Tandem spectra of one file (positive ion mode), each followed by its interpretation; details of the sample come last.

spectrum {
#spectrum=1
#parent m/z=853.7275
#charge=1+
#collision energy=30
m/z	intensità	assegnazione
71.0855	0.02	C5H11+
81.0700	0.03	C6H9+
83.0858	0.01	C6H11+
85.1013	0.01	C6H13+
94.8620	0.01
95.0856	0.03	C7H11+
97.1012	0.01	C7H13+
109.1010	0.02	C8H13+
123.1172	0.01	C9H15+
551.5029	0.02
573.4838	0.02
575.5033	0.06
597.4846	0.08	C37H66NaO4+
853.7258	1.00	C53H98NaO6+ (precursor)
}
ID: Tentative composition C53H98NaO6+. Retention time: 10.4 min.

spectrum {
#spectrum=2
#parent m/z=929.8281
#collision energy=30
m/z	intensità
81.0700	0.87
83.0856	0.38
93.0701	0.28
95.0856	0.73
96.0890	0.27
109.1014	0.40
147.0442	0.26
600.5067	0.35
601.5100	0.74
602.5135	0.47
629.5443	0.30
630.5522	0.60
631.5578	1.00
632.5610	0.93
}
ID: Low-mass fragments fit 109.1014 C8H13+, 95.0856 C7H11+, 93.0701 C7H9+, 83.0856 C6H11+, 81.0700 C6H9+. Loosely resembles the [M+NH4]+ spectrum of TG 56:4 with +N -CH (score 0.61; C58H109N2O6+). Retention time: 10.5 min.

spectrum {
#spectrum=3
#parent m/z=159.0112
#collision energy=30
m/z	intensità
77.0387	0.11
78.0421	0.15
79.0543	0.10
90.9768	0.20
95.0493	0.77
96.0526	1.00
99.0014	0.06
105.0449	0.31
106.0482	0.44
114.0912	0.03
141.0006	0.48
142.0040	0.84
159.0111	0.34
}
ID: Ion formula C6H7O3S+; adduct and structure open. Much of the strong signal is not assigned to this ion. Retention time: 10.5 min.

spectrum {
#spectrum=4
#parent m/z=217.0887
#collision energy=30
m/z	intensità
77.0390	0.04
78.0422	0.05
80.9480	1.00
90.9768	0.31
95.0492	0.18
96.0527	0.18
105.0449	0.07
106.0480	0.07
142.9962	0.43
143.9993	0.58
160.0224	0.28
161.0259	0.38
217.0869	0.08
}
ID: Mass differences fit C4H8 to 161.0259. Low-mass fragments fit 95.0492 C6H7O+. Retention time: 10.6 min.

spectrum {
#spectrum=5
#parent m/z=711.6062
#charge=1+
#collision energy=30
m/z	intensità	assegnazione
79.0637	0.03
79.0695	0.01
81.0698	0.01	C6H9+
95.0855	0.02	C7H11+
107.0854	0.01	C8H11+
109.1011	0.02	C8H13+
121.1011	0.01	C9H13+
135.1171	0.01	C10H15+
147.1171	0.01	C11H15+
149.1326	0.02	C11H17+
163.1481	0.01	C12H19+
177.8921	0.01
303.2295	0.13	C18H32NaO2+
711.6054	1.00	C48H80NaO2+ (precursor)
}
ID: C48H80NaO2+; most likely C48H80O2 as [M+Na]+. No structure assigned. Class: Steroids and steroid derivatives. Another ion of the same compound would help confirm this. Retention time: 10.4 min.

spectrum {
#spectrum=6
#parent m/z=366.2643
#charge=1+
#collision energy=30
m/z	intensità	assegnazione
88.0760	0.03
88.1122	1.00	C5H14N+
304.2116	0.02
}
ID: Tentative composition C21H36NO4+. Retention time: 10.5 min.

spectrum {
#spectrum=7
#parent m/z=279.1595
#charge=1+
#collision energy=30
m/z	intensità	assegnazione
149.0235	1.00	C8H5O3+
}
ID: [M+H]+ of C16H22O4; a weak lead is Dibutyl phthalate, CCCCOC(=O)c1ccccc1C(=O)OCCCC or something close to it. Class: Benzene and substituted derivatives. Retention time: 10.5 min.
Possible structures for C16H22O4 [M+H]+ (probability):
- 44% Dibutyl phthalate, CCCCOC(=O)c1ccccc1C(=O)OCCCC
- 6% Diisobutyl phthalate, CC(C)COC(=O)c1ccccc1C(=O)OCC(C)C
- 5% Octyl hydrogen phthalate, CCCCCCCCOC(=O)c1ccccc1C(=O)O
- 45% not listed

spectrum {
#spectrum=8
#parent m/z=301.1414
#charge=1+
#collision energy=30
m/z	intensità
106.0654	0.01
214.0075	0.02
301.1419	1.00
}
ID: Ion formula C16H22NaO4+; adduct and structure open. A better scan would help confirm this. Retention time: 10.5 min.

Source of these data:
Source: Arabidopsis thaliana
Mass spectrometer: Thermo Q Exactive HF hybrid Orbitrap
Material: plant tissue
Method: lipidomics, CSH C18, positive mode
Study: Arabidopsis Nit1 knockout metabolomics
Repository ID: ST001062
